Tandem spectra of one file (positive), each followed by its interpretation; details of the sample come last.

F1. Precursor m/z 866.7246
67.0546 341 C5H7+
81.0701 526 C6H9+
83.0860 338 C6H11+
91.9493 999
95.0860 823 C7H11+
109.1015 353 C8H13+
135.1175 365 C10H15+
203.1792 342 C15H23+
382.1913 392
519.4428 786 C33H59O4+
Assignment: Ion formula probably C55H96NO6+. Confidence 0.72. RT 19.0 min. CE 27.5.

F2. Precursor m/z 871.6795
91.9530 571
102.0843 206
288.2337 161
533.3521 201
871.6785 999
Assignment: Composition C55H92NaO6+; not identified further. This scan alone may not settle the call. Some main peaks are unassigned, so the spectrum may be mixed. RT 19.0 min. CE 27.5.

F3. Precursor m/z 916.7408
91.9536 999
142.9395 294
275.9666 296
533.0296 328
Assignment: Composition C59H98NO6+; not identified further. This scan alone may not settle the call. Some main peaks are unassigned, so the spectrum may be mixed. RT 19.0 min. CE 27.5.

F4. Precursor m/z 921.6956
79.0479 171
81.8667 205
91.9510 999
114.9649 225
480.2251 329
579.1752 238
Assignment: Composition C59H94NaO6+; not identified further. This ion alone may not settle the call. Some main peaks are unassigned, so the spectrum may be mixed. RT 19.0 min. CE 27.5.

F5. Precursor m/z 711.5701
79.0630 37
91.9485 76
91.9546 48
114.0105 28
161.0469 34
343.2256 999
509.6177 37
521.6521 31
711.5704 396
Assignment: Probably CE 20:4;O, C47H76O3, as [M+Na]+. Confidence 0.78. RT 19.1 min. CE 27.5.

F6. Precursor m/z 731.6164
71.0860 96 C5H11+
95.0856 97 C7H11+
183.1753 91 C12H23O+
467.4107 153
481.4253 180
489.3941 102 C29H54NaO4+
503.4100 147 C30H56NaO4+
509.4579 159
531.4411 197 C32H60NaO4+
731.6183 999 C44H84NaO6+ (precursor)
Assignment: Ion formula probably C44H84NaO6+. RT 19.1 min. CE 27.5.

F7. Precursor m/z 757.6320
95.0859 86 C7H11+
109.1017 71 C8H13+
183.1754 69 C12H23O+
467.4136 133 C29H55O4+
489.3931 89
507.4442 71
529.4246 91 C32H58NaO4+
535.4747 178
557.4573 168 C34H62NaO4+
757.6335 999 C46H86NaO6+ (precursor)
Assignment: Likely formula C46H86O6 ([M+Na]+, ion C46H86NaO6+). Likely class: Glycerolipids. Confidence 0.76. RT 19.1 min. CE 27.5.

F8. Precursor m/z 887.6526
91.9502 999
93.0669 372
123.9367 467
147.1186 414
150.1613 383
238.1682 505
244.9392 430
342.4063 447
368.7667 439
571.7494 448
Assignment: Composition C55H92KO6+; not identified further. This ion alone may not settle the call. Some main peaks are unassigned, so the spectrum may be mixed. RT 19.1 min. CE 27.5.

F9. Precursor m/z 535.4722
57.0704 793 C4H9+
69.0703 672 C5H9+
81.0703 636 C6H9+
83.0857 638 C6H11+
91.9538 479
95.0860 802 C7H11+
97.1017 362 C7H13+
109.1013 488 C8H13+
135.1174 439 C10H15+
535.4743 999 C34H63O4+ (precursor)
Assignment: Likely formula C34H64O5 ([M+H-H2O]+, ion C34H63O4+). Likely class: Glycerolipids. Confidence 0.75. RT 19.1 min. CE 27.5.

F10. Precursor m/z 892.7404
67.0546 534 C5H7+
69.0703 368 C5H9+
81.0701 591 C6H9+
91.9514 999
95.0859 564 C7H11+
97.1016 348 C7H13+
107.0865 350 C8H11+
109.1017 351 C8H13+
121.1011 331 C9H13+
547.4709 602 C35H63O4+
Assignment: Composition C57H98NO6+; not identified further. Confidence 0.92. RT 19.2 min. CE 27.5.

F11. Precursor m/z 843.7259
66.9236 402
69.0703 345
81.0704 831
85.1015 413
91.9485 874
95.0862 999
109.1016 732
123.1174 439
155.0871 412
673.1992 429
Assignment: Ion formula probably C53H96NO6+. RT 19.2 min. CE 27.5.

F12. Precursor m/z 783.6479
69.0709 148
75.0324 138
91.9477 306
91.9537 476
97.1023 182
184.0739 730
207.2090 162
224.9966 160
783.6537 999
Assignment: Low-mass fragments fit 97.1023 C7H13+, 69.0709 C5H9+. Formula: undetermined. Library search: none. RT 19.2 min. CE 27.5.

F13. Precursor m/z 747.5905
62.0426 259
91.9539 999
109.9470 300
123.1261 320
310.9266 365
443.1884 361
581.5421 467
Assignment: Composition C44H84KO6+; not identified further. This ion alone may not settle the call. Some main peaks are unassigned, so the spectrum may be mixed. RT 19.2 min. CE 27.5.

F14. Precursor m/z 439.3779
57.0704 999 C4H9+
71.0858 769 C5H11+
85.1014 397 C6H13+
91.9506 511
95.0858 778 C7H11+
109.1017 434 C8H13+
183.1748 569 C12H23O+
232.0644 256
359.3904 267
439.3793 420 C27H51O4+ (precursor)
Assignment: Likely formula C27H52O5 ([M+H-H2O]+, ion C27H51O4+). Likely class: Glycerolipids. Confidence 0.89. RT 19.2 min. CE 27.5.

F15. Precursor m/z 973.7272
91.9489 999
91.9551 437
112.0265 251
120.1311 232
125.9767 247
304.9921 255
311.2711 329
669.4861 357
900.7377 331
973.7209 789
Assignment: Composition C63H98NaO6+; not identified further. This scan alone may not settle the call. Some main peaks are unassigned, so the spectrum may be mixed. RT 19.2 min. CE 27.5.

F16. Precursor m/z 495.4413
57.0704 999 C4H9+
71.0859 740 C5H11+
81.0702 348 C6H9+
85.1013 444 C6H13+
91.9498 501
95.0861 754 C7H11+
97.1014 257 C7H13+
109.1016 334 C8H13+
123.1175 294 C9H15+
495.4399 622 C31H59O4+ (precursor)
Assignment: Ion formula probably C31H59O4+. RT 19.2 min. CE 27.5.

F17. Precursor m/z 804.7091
81.0704 483 C6H9+
91.9505 999
95.0863 675 C7H11+
109.1019 578 C8H13+
183.1763 292 C12H23O+
499.0257 310
507.4417 686 C32H59O4+
519.4435 695 C33H59O4+
587.5067 384 C38H67O4+
627.2237 331
Assignment: Ion formula probably C50H94NO6+. Likely class: Glycerolipids. Confidence 0.76. RT 19.3 min. CE 27.5.

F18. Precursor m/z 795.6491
81.0703 107 C6H9+
91.9535 195
109.1016 106 C8H13+
257.2111 98 C15H29O3+
467.4108 112
489.3893 111 C29H54NaO4+
545.4554 98
567.4407 113 C35H60NaO4+
595.4687 156 C37H64NaO4+
795.6494 999 C49H88NaO6+ (precursor)
Assignment: Composition C49H88NaO6+; not identified further. Likely class: Glycerolipids. Confidence 0.92. RT 19.3 min. CE 27.5.

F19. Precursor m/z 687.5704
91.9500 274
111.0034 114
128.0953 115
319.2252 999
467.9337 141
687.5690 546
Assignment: Probably CE 18:2;O, C45H76O3, as [M+Na]+. This scan alone may not settle the call. Confidence 0.78. RT 19.3 min. CE 27.5.

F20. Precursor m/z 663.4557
91.9497 224
91.9545 95
337.2478 101
344.8117 118
439.2015 197 C26H32O4P+
480.4273 103
495.2670 999 C30H40O4P+
551.3333 441 C34H48O4P+
Assignment: [M+H]+ of C42H63O4P; best candidate, uncertain: Tris(2,4-di-tert-butylphenyl)phosphate, CC(C)(C)c1ccc(OP(=O)(Oc2ccc(C(C)(C)C)cc2C(C)(C)C)Oc2ccc(C(C)(C)C)cc2C(C)(C)C)c(C(C)(C)C)c1. Confidence 0.68. RT 19.3 min. CE 27.5.
Possible structures for C42H63O4P [M+H]+ (probability): 68% Tris(2,4-di-tert-butylphenyl)phosphate, CC(C)(C)c1ccc(OP(=O)(Oc2ccc(C(C)(C)C)cc2C(C)(C)C)Oc2ccc(C(C)(C)C)cc2C(C)(C)C)c(C(C)(C)C)c1; 7% tris(3,5-ditert-butylphenyl) phosphate, CC(C)(C)c1cc(OP(=O)(Oc2cc(C(C)(C)C)cc(C(C)(C)C)c2)Oc2cc(C(C)(C)C)cc(C(C)(C)C)c2)cc(C(C)(C)C)c1; 25% other

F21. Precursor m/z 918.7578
81.0701 945 C6H9+
83.0858 477 C6H11+
91.9511 999
93.0704 594 C7H9+
95.0857 833 C7H11+
107.0859 592 C8H11+
119.0860 540 C9H11+
121.1017 527 C9H13+
133.1017 500 C10H13+
203.1805 481 C15H23+
Assignment: Ion formula probably C59H100NO6+. Confidence 0.77. RT 19.4 min. CE 27.5.

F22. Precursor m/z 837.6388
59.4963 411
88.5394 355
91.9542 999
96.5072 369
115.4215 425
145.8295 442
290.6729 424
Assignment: Ion formula probably C51H90KO6+. This ion alone may not settle the call. Some main peaks are unassigned, so the spectrum may be mixed. RT 19.4 min. CE 27.5.

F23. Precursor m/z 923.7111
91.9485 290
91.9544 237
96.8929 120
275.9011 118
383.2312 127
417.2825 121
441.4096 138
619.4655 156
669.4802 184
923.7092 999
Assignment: Ion formula probably C59H96NaO6+. This scan alone may not settle the call. RT 19.4 min. CE 27.5.

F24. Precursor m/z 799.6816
57.0703 270 C4H9+
71.0859 241 C5H11+
81.0701 290 C6H9+
91.9499 280
175.1487 265 C13H19+
203.1807 309 C15H23+
257.2108 255 C15H29O3+
269.2269 360 C20H29+
287.2384 999 C20H31O+
495.4419 300 C31H59O4+
Assignment: Ion formula probably C51H91O6+. RT 19.4 min. CE 27.5.

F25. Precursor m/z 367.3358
65.0088 83
91.9496 160
91.9549 95
123.1180 132 C9H15+
145.1021 303 C11H13+
147.1179 249 C11H15+
159.1180 343 C12H15+
315.9472 105
354.2334 117
367.3368 999 C27H43+ (precursor)
Assignment: Ion formula probably C27H43+. Confidence 0.57. RT 19.4 min. CE 27.5.
Possible structures (probability): 17% 7alpha-Hydroxycholesterol, CC(C)CCCC(C)C1CCC2C3C(O)C=C4CC(O)CCC4(C)C3CCC12C as [M+H-2H2O]+; 5% Previtamin D3, CC1=C(C=CC2=CCCC3(C)C2CCC3C(C)CCCC(C)C)CC(O)CC1 as [M+H-H2O]+; 4% 4beta-hydroxy-cholesterol (LMST01010014), CC(C)CCCC(C)C1CCC2C3CC=C4C(O)C(O)CCC4(C)C3CCC12C as [M+H-2H2O]+; 3% 26-hydroxycholesterol, CC(CO)CCCC(C)C1CCC2C3CC=C4CC(O)CCC4(C)C3CCC12C as [M+H-2H2O]+; 71% other

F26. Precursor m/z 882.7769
71.0858 454 C5H11+
91.9470 331
91.9535 831
95.0859 556 C7H11+
109.1018 611 C8H13+
183.1750 999 C12H23O+
439.3807 634 C27H51O4+
467.4103 726 C29H55O4+
637.5388 321 C39H73O6+
665.5707 442 C41H77O6+
Assignment: Likely formula C53H100O8 ([M+NH4]+, ion C53H104NO8+). Confidence 0.83. RT 19.4 min. CE 27.5.
Possible structures for C53H100O8 [M+NH4]+ (probability): 27% CCCCCCCCCCCC(=O)OCC(COC(=O)CCCCCCCCCCC)(COC(=O)CCCCCCCCCCC)COC(=O)CCCCCCCCCCC; 6% CCCCCCCCCC(C)C(=O)OCC(COC(=O)C(C)CCCCCCCCC)(COC(=O)C(C)CCCCCCCCC)COC(=O)C(C)CCCCCCCCC; 67% other

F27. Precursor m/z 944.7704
67.0546 671 C5H7+
81.0702 999 C6H9+
91.0545 666 C7H7+
91.9538 585
95.0860 868 C7H11+
105.0704 705 C8H9+
119.0859 561 C9H11+
133.1017 568 C10H13+
337.2750 713 C21H37O3+
623.5028 542 C41H67O4+
Assignment: Ion formula probably C61H102NO6+. RT 19.4 min. CE 27.5.

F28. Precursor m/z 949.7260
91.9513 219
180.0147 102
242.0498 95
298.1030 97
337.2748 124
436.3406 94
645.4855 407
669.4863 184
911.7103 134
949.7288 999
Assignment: Ion formula probably C61H98NaO6+. RT 19.4 min. CE 27.5.

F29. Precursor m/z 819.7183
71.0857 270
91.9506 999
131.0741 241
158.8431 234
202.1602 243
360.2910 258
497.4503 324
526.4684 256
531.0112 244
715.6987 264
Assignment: Ion formula probably C50H95N2O6+. This ion alone may not settle the call. Some main peaks are unassigned, so the spectrum may be mixed. RT 19.4 min. CE 27.5.

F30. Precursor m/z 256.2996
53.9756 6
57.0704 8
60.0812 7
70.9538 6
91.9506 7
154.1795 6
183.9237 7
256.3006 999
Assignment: Composition C17H38N+; not identified further. RT 19.4 min. CE 27.5.

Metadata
Source: Mus musculus
Acquired on: Thermo Q Exactive Orbitrap
Study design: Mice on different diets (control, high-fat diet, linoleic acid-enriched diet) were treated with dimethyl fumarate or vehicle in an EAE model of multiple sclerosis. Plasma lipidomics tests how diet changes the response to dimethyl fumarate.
Medium: linoleic acid-enriched diet
Material: blood plasma
Treatment: dimethyl fumarate
This injection: sample source: Plasma; chromatography: Reversed phase; Thermo Acclaim C30 (150 x 2.1mm,3um)
Project: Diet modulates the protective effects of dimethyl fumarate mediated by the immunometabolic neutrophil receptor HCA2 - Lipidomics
